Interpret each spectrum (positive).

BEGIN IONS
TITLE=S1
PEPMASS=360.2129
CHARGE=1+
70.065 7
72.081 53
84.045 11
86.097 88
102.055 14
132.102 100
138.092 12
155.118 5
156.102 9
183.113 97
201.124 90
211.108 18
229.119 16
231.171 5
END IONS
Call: [M+H]+ of C16H29N3O6; a weak lead is Glu-Val-Leu, CC(C)CC(NC(=O)C(NC(=O)C(N)CCC(=O)O)C(C)C)C(=O)O or something close to it. Class: Carboxylic acids and derivatives. Elutes at 3.2 min.
Structure candidates for C16H29N3O6 [M+H]+, most likely first: Glu-Val-Leu, CC(C)CC(NC(=O)C(NC(=O)C(N)CCC(=O)O)C(C)C)C(=O)O 19%; Glu-Val-Ile, CCC(C)C(NC(=O)C(NC(=O)C(N)CCC(=O)O)C(C)C)C(=O)O 5%; not listed 76%
Assigned peaks: 231.171: C11H23N2O3+; 229.119: C10H17N2O4+; 211.108: C10H15N2O3+; 201.124: C9H17N2O3+; 183.113: C9H15N2O2+; 156.102: C8H14NO2+; 155.118: C8H15N2O+; 138.092: C8H12NO+; 132.102: C6H14NO2+; 102.055: C4H8NO2+; 86.097: C5H12N+; 84.045: C4H6NO+; 72.081: C4H10N+; 70.065: C4H8N+

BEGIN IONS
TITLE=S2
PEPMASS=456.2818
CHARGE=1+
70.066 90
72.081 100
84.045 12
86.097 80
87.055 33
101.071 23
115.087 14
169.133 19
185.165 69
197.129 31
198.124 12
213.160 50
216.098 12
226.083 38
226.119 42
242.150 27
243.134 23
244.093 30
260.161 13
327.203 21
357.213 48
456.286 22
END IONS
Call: C21H38N5O6+; most likely C21H37N5O6 as [M+H]+. No structure assigned. Elutes at 2.7 min.
Assigned peaks: 456.286: C21H38N5O6+ precursor; 357.213: C16H29N4O5+ (loss of C5H9NO); 327.203: C15H27N4O4+; 260.161: C11H22N3O4+; 244.093: C9H14N3O5+; 243.134: C11H19N2O4+; 242.150: C11H20N3O3+; 226.119: C10H16N3O3+; 226.083: C9H12N3O4+; 216.098: C8H14N3O4+; 213.160: C11H21N2O2+; 198.124: C9H16N3O2+; 197.129: C10H17N2O2+; 185.165: C10H21N2O+; 169.133: C9H17N2O+; 115.087: C5H11N2O+; 101.071: C4H9N2O+; 87.055: C3H7N2O+; 86.097: C5H12N+; 84.045: C4H6NO+; 72.081: C4H10N+; 70.066: C4H8N+

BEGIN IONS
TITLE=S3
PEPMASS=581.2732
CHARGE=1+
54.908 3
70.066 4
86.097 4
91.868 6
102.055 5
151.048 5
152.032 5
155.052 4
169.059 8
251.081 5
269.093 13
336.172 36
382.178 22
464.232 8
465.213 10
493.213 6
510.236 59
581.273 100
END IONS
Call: [M+Na]+ of C24H42N6O7S; a weak lead is CCC(C)C(NC(=O)C1CCCN1C(=O)C(N)CCSC)C(=O)NC(CCC(N)=O)C(=O)NC(C)C(=O)O or something close to it. Class: Polypeptides. This ion alone may not settle the call. Elutes at 2.5 min.
Assigned peaks: 581.273: C24H42N6NaO7S+ precursor; 510.236: C21H37N5NaO6S+ (loss of C3H5NO); 493.213: C23H33N4O6S+ (loss of CH9N2NaO); 169.059: C5H10N2NaO3+; 155.052: C8H11OS+; 152.032: C5H7NNaO3+; 151.048: C5H8N2NaO2+; 102.055: C4H8NO2+; 86.097: C5H12N+; 70.066: C4H8N+

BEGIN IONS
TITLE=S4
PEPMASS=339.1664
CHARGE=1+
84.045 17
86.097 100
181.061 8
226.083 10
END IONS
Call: Ion formula probably C15H23N4O5+. Elutes at 3.3 min.
Assigned peaks: 226.083: C9H12N3O4+; 181.061: C8H9N2O3+; 86.097: C5H12N+; 84.045: C4H6NO+

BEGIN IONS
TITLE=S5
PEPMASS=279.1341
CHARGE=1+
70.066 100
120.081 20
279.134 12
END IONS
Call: Ion formula probably C14H19N2O4+. Class: Carboxylic acids and derivatives. Elutes at 2.7 min.
Structure candidates for C14H18N2O4 [M+H]+, most likely first: prolyltyrosine, O=C(O)C(Cc1ccc(O)cc1)NC(=O)C1CCCN1 44%; not listed 56%
Assigned peaks: 279.134: C14H19N2O4+ precursor; 120.081: C8H10N+; 70.066: C4H8N+

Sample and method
Study organism: Bacteria
MS platform: Q Exactive
Preparation in this study: Methanol extraction of cultures; C18 reversed-phase UHPLC, Thermo Q Exactive, positive polarity data-dependent LC-MS/MS.
Strain: JB232
Treatment: iron added
Project: Cheese culture extracts 20190516
Tags: cheese, bacteria, siderophore
